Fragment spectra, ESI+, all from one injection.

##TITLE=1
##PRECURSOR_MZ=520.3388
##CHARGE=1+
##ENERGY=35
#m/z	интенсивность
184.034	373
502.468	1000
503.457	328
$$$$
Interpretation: Tentative composition C26H51NO7P+. A better scan would help confirm this. Much of the strong signal is not assigned to this ion. tR 4983 s.

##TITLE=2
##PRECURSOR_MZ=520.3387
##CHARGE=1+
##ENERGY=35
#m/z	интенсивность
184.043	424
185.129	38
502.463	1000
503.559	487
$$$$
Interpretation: Tentative composition C26H51NO7P+. A better scan would help confirm this. Much of the strong signal is not assigned to this ion. tR 4984 s.

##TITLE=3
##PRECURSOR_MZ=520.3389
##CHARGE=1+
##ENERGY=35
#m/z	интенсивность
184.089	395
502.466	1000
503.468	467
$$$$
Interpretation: Tentative composition C26H51NO7P+. Much of the strong signal is not assigned to this ion. tR 4986 s.

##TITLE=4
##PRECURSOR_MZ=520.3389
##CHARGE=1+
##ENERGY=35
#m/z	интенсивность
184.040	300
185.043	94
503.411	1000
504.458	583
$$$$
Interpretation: Tentative composition C26H51NO7P+. A better scan would help confirm this. Much of the strong signal is not assigned to this ion. tR 4986 s.

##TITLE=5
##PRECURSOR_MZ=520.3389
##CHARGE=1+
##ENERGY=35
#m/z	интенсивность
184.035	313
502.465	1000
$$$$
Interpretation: Tentative composition C26H51NO7P+. A better scan would help confirm this. Much of the strong signal is not assigned to this ion. tR 4987 s.

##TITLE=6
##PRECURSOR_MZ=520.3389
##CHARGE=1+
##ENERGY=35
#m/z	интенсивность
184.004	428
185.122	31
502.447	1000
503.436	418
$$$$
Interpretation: Tentative composition C26H51NO7P+. A better scan would help confirm this. Much of the strong signal is not assigned to this ion. tR 4987 s.

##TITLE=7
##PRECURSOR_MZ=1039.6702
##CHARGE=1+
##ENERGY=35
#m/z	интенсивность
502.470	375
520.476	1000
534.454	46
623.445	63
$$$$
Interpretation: Tentative composition C52H101N2O14P2+. Another ion of the same compound would help confirm this. Much of the strong signal is not assigned to this ion. tR 4987 s.

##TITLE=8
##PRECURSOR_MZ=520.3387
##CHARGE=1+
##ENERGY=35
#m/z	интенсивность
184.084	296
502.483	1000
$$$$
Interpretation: Tentative composition C26H51NO7P+. A better scan would help confirm this. Much of the strong signal is not assigned to this ion. tR 4988 s.

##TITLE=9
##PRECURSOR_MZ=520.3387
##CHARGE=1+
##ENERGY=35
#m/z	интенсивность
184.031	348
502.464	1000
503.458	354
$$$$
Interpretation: Tentative composition C26H51NO7P+. A better scan would help confirm this. Much of the strong signal is not assigned to this ion. tR 4988 s.

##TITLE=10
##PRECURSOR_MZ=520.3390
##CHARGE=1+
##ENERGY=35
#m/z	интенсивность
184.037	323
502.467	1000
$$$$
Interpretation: Tentative composition C26H51NO7P+. Much of the strong signal is not assigned to this ion. tR 4990 s.

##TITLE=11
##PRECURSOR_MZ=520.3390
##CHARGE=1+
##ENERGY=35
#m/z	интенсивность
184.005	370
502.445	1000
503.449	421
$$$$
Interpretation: Tentative composition C26H51NO7P+. A better scan would help confirm this. Much of the strong signal is not assigned to this ion. tR 4990 s.

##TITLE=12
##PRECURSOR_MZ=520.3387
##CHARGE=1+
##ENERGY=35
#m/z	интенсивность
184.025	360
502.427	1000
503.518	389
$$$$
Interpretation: Tentative composition C26H51NO7P+. A better scan would help confirm this. Much of the strong signal is not assigned to this ion. tR 4992 s.

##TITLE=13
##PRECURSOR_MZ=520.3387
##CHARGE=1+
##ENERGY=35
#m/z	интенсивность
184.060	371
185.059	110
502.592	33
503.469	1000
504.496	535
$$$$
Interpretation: Tentative composition C26H51NO7P+. Much of the strong signal is not assigned to this ion. tR 4992 s.

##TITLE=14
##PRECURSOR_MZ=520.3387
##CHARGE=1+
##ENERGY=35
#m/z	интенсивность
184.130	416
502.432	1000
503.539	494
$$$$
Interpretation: Tentative composition C26H51NO7P+. A better scan would help confirm this. Much of the strong signal is not assigned to this ion. tR 4993 s.

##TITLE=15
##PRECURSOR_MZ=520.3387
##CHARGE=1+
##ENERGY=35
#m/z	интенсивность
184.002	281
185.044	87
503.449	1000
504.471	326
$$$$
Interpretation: Tentative composition C26H51NO7P+. A better scan would help confirm this. Much of the strong signal is not assigned to this ion. tR 4994 s.

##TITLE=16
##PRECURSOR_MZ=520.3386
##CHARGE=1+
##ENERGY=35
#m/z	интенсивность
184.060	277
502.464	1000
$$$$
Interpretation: Tentative composition C26H51NO7P+. A better scan would help confirm this. Much of the strong signal is not assigned to this ion. tR 4995 s.

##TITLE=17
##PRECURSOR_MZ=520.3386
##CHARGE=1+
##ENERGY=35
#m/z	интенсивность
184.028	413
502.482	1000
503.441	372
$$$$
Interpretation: Tentative composition C26H51NO7P+. A better scan would help confirm this. Much of the strong signal is not assigned to this ion. tR 4995 s.

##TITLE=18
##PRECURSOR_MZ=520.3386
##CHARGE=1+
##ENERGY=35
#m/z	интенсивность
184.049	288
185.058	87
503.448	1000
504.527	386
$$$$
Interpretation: Tentative composition C26H51NO7P+. A better scan would help confirm this. Much of the strong signal is not assigned to this ion. tR 4996 s.

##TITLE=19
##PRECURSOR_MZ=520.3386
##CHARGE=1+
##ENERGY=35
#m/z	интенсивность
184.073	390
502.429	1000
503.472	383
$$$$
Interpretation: Tentative composition C26H51NO7P+. A better scan would help confirm this. Much of the strong signal is not assigned to this ion. tR 4997 s.

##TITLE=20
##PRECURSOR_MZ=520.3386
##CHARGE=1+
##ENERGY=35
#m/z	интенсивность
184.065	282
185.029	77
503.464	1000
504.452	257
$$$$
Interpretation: Tentative composition C26H51NO7P+. A better scan would help confirm this. Much of the strong signal is not assigned to this ion. tR 4998 s.

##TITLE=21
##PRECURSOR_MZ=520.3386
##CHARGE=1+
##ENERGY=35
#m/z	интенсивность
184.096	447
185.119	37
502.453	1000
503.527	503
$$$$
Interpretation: Tentative composition C26H51NO7P+. A better scan would help confirm this. Much of the strong signal is not assigned to this ion. tR 4998 s.

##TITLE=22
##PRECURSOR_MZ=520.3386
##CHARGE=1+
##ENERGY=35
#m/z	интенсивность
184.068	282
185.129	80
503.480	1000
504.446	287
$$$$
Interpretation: Tentative composition C26H51NO7P+. Much of the strong signal is not assigned to this ion. tR 4999 s.

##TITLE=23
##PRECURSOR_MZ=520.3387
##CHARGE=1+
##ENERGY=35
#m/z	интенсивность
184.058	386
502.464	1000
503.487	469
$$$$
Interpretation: Tentative composition C26H51NO7P+. A better scan would help confirm this. Much of the strong signal is not assigned to this ion. tR 5000 s.

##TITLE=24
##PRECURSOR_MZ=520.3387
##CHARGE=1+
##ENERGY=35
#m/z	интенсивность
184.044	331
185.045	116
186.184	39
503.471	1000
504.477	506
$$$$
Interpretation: Tentative composition C26H51NO7P+. A better scan would help confirm this. Much of the strong signal is not assigned to this ion. tR 5001 s.

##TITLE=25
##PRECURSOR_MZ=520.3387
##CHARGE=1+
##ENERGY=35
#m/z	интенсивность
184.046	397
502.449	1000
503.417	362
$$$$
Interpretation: Tentative composition C26H51NO7P+. A better scan would help confirm this. Much of the strong signal is not assigned to this ion. tR 5002 s.

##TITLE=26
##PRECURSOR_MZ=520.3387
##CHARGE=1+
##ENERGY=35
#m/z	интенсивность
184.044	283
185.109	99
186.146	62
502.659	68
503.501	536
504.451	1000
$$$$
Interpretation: Tentative composition C26H51NO7P+. Much of the strong signal is not assigned to this ion. tR 5003 s.

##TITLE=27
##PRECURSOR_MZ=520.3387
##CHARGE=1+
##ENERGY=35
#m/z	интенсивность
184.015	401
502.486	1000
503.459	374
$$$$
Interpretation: Tentative composition C26H51NO7P+. A better scan would help confirm this. Much of the strong signal is not assigned to this ion. tR 5004 s.

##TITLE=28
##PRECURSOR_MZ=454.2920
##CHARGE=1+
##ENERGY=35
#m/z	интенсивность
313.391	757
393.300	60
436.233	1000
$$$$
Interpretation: Tentative composition C21H45NO7P+. Much of the strong signal is not assigned to this ion. tR 5004 s.

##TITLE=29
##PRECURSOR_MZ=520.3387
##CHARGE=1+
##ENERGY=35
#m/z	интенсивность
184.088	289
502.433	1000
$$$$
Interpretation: Tentative composition C26H51NO7P+. Much of the strong signal is not assigned to this ion. tR 5005 s.

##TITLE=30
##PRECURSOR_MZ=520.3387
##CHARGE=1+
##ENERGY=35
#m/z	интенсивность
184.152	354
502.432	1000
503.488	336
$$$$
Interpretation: Tentative composition C26H51NO7P+. Much of the strong signal is not assigned to this ion. tR 5005 s.

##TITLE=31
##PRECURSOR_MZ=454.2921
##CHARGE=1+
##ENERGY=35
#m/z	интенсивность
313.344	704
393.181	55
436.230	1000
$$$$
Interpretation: Tentative composition C21H45NO7P+. A better scan would help confirm this. Much of the strong signal is not assigned to this ion. tR 5006 s.

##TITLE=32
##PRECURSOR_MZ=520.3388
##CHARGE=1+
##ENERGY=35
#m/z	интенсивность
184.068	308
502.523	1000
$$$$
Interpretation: Tentative composition C26H51NO7P+. A better scan would help confirm this. Much of the strong signal is not assigned to this ion. tR 5007 s.

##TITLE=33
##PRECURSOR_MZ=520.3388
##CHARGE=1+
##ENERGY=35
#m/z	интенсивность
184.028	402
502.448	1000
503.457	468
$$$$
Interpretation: Tentative composition C26H51NO7P+. A better scan would help confirm this. Much of the strong signal is not assigned to this ion. tR 5007 s.

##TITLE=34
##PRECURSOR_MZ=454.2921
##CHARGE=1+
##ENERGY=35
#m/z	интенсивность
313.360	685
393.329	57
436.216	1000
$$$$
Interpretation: Tentative composition C21H45NO7P+. Much of the strong signal is not assigned to this ion. tR 5008 s.

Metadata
Listed for the study as a whole: Petroselinum crispum, blank sample
Acquired on: LTQ-FT (Thermo Fisher Scientific)
Sample: organism: Petroselinum crispum; tissue: root; cultivar: Paramount; treatment: cultivation shelf grown, 34S labeled
Project: LC-MS analysis of parsley
